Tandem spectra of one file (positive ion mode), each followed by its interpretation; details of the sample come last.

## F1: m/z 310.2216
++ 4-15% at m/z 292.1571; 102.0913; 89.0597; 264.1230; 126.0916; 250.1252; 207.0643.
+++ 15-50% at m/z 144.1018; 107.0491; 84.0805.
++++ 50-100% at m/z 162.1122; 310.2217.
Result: Candidate ion formulas, none certain: C14H32NO6+, score 0.80. Under C14H32NO6+: assigned ions: 162.1122 C7H16NO3+, 107.0491 C7H7O+, 89.0597 C4H9O2+. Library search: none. It comes off at 575 s.

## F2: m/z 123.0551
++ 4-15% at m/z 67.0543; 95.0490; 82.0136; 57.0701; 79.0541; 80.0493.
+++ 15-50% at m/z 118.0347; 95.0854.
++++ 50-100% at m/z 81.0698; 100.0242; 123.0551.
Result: Ion formula probably C6H7N2O+. Some main peaks are unassigned, so the spectrum may be mixed. It comes off at 579 s.

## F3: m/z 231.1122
++ 4-15% at m/z 86.0963; 202.0857 [C12H12NO2+ (CH3N lost)]; 214.0859 [C13H12NO2+ (NH3 lost)]; 132.1019; 55.0545 [C4H7+].
++++ 50-100% at m/z 72.0807 [C4H10N+].
Result: C13H15N2O2+; most likely C13H14N2O2 as [M+H]+. No structure assigned. This scan alone may not settle the call. It comes off at 580 s.

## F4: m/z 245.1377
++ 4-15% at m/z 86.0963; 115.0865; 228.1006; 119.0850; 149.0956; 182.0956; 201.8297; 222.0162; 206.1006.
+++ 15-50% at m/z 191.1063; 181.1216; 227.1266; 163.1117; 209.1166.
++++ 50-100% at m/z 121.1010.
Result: Mass differences fit H2O to 227.1266, 2 H2O to 209.1166, 3 H2O to 191.1063, CH2O2 + H2O to 181.1216. Small ions: 121.1010 C9H13+, 115.0865 C5H11N2O+, 86.0963 C5H12N+. Formula: undetermined. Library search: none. It comes off at 581 s.

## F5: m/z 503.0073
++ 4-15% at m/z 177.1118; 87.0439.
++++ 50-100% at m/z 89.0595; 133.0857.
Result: Small ions: 133.0857 C6H13O3+, 89.0595 C4H9O2+, 87.0439 C4H7O2+. Formula: undetermined. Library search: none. It comes off at 582 s.

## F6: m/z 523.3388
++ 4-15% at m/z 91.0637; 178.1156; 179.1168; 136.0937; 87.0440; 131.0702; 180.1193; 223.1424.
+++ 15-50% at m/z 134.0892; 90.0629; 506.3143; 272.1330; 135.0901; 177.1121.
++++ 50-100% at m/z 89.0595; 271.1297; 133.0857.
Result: Small ions: 133.0857 C6H13O3+, 89.0595 C4H9O2+, 87.0440 C4H7O2+. Formula: undetermined. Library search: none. It comes off at 582 s.

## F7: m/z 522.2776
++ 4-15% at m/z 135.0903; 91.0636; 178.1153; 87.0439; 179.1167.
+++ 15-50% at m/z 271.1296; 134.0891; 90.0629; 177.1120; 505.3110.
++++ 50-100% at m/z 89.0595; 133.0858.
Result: Small ions: 133.0858 C6H13O3+, 89.0595 C4H9O2+, 87.0439 C4H7O2+. Formula: undetermined. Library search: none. It comes off at 583 s.

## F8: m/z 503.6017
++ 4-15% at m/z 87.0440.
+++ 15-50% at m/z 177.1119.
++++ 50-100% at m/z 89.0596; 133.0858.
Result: Small ions: 133.0858 C6H13O3+, 89.0596 C4H9O2+, 87.0440 C4H7O2+. Formula: undetermined. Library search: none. It comes off at 583 s.

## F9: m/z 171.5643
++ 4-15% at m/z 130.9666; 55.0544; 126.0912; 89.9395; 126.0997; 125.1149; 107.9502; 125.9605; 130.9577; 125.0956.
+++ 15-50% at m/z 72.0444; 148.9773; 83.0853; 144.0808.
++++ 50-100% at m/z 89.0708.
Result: Formula: undetermined. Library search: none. It comes off at 584 s.

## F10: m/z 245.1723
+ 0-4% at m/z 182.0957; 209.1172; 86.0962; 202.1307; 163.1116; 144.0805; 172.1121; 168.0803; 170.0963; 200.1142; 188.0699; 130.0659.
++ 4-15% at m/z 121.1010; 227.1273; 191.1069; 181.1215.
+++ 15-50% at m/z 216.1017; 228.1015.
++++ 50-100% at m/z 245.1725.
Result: Small ions: 86.0962 C5H12N+. Formula: undetermined. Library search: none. It comes off at 585 s.

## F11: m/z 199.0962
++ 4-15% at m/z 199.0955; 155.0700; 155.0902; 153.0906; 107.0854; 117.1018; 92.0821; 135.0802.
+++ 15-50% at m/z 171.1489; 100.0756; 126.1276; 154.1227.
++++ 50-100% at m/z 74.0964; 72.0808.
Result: Ion formula probably C10H15O4+. This scan alone may not settle the call. Some main peaks are unassigned, so the spectrum may be mixed. It comes off at 588 s.

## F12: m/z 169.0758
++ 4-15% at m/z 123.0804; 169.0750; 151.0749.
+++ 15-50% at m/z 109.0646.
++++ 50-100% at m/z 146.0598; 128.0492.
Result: Reads as calcium adduct ion (CaC5H13N4+). It comes off at 590 s.

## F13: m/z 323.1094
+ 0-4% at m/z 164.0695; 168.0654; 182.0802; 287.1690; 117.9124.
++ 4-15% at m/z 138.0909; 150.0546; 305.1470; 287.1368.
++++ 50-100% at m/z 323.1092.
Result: Small ions: 138.0909 C8H12NO+. Formula: undetermined. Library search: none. It comes off at 590 s.

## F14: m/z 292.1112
+ 0-4% at m/z 251.1250; 244.1088; 274.1529.
++ 4-15% at m/z 130.0648 [C9H8N+]; 136.0422 [C4H10NO2S+].
+++ 15-50% at m/z 119.0160 [C4H7O2S+]; 174.1024 [C10H12N3+]; 246.0974.
++++ 50-100% at m/z 292.1107 [precursor].
Result: C14H18N3O2S+; most likely C14H17N3O2S as [M+H]+. No structure assigned. It comes off at 591 s.

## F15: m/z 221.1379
++ 4-15% at m/z 161.1321; 58.0415; 147.1166; 87.0439 [C4H7O2+]; 203.1432; 137.0710; 159.1170; 133.1011; 121.0643 [C8H9O+]; 107.0851 [C8H11+]; 175.1467; 149.0597; 119.0854 [C9H11+]; 175.0260; 107.0701 [C4H11O3+]; 175.0755; 211.1078.
+++ 15-50% at m/z 149.0707; 133.0858 [C6H13O3+ (C4H8O2 lost)]; 80.0543; 175.1114; 102.0674.
++++ 50-100% at m/z 89.0596 [C4H9O2+]; 73.0284 [C3H5O2+].
Result: C10H21O5+; most likely C10H20O5 as [M+H]+. No structure assigned. It comes off at 593 s.
Candidates, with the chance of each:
- 15-Crown-5, C1COCCOCCOCCOCCO1 as [M+H]+ (0.24)
- pentaethylene glycol, OCCOCCOCCOCCOCCO as [M+H-H2O]+ (0.04)
- other (0.72)

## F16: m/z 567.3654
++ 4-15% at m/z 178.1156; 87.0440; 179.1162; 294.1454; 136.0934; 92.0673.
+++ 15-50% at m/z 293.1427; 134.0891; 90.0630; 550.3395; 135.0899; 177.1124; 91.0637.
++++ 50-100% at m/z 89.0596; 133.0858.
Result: Mass differences fit NH3 to 550.3395. Small ions: 133.0858 C6H13O3+, 89.0596 C4H9O2+, 87.0440 C4H7O2+. Formula: undetermined. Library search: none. It comes off at 593 s.

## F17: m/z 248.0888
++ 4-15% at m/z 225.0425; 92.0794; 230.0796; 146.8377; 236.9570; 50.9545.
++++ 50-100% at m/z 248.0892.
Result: Ion formula probably C11H15NNaO4+. Another ion of the same compound would help confirm this. It comes off at 595 s.

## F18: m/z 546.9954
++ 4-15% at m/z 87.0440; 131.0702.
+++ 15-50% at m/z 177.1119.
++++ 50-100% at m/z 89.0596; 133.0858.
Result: Small ions: 133.0858 C6H13O3+, 89.0596 C4H9O2+, 87.0440 C4H7O2+. Formula: undetermined. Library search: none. It comes off at 595 s.

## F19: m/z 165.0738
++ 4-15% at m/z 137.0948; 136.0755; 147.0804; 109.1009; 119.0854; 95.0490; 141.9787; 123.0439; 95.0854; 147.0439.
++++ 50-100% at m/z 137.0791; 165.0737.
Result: Ion formula C9H10NO2+; adduct and structure open. The selected precursor is its M+1 isotope peak. It comes off at 596 s.

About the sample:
Sample origin: Homo sapiens
Method: LC-MS/MS positive, data-dependent MS2 setting IE2
Extract: lyophilized
Treatment: vegan diet
Material: stool
Project: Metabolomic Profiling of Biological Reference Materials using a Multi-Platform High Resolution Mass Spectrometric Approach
Tags: Metabolomics, Biofluid
